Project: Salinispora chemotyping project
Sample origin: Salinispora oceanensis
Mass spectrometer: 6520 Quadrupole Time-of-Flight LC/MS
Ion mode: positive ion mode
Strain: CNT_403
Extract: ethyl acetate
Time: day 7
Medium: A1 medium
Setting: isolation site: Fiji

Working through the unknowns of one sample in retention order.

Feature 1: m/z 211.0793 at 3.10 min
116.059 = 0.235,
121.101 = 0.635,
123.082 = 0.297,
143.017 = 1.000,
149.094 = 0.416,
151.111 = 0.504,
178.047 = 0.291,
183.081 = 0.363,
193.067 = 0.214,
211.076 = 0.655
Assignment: Candidate ion formulas, none certain: C11H15O2S+ (47% of fragment height). If C11H15O2S+: assigned ions: 193.067 C11H13OS+, 151.111 C10H15O+, 143.017 C6H7O2S+, 121.101 C9H13+. Precursor loses C5H8 to 143.017.

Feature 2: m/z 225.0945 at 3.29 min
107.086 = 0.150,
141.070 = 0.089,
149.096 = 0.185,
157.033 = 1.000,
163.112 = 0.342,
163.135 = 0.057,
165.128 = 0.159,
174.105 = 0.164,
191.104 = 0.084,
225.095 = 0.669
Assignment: Fragments with one fitting formula: 163.112 C11H15O+, 107.086 C8H11+.

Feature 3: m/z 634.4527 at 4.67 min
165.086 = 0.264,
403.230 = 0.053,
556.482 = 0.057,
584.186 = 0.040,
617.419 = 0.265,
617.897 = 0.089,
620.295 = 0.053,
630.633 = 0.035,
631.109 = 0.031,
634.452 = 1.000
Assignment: The ion is C33H64NO10+. This scan alone may not settle the call.

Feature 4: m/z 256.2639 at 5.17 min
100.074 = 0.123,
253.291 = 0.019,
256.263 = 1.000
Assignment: The ion is C16H34NO+. This scan alone may not settle the call.

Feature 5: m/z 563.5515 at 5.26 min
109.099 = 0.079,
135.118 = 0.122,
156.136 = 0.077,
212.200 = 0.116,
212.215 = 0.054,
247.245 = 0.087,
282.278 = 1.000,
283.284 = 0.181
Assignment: The ion is C36H71N2O2+. This scan alone may not settle the call. Confidence 0.95.
Peaks: 212.200: C13H26NO+; 282.278: C18H36NO+

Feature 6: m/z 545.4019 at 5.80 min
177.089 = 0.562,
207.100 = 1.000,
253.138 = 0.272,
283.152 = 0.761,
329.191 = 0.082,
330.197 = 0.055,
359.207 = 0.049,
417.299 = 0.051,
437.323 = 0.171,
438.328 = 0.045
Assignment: Ion C26H53N6O6+, likely [M+H]+ of C26H52N6O6; structure open. Confidence 0.78.
Candidates for C26H52N6O6 [M+H]+, with the chance of each: CCCCCCCCCCCCOCN(COC)c1nc(N(COC)COC)nc(N(COC)COC)n1 (in silico) (0.22); none of these (0.78)
Peaks: 177.089: C7H9N6+; 253.138: C9H21N2O6+; 329.191: C13H25N6O4+; 437.323: C24H43N3O4+•

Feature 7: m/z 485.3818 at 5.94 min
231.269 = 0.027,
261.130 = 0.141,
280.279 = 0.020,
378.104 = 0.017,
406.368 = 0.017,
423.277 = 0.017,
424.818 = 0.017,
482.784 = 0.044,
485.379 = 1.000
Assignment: Ion formula probably C26H54NaO6+.

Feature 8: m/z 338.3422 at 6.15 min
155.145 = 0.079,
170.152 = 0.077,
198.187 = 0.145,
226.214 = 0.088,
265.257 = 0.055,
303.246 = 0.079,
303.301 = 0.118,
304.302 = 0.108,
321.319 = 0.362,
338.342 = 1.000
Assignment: Ion formula probably C22H44NO+. This scan alone may not settle the call.
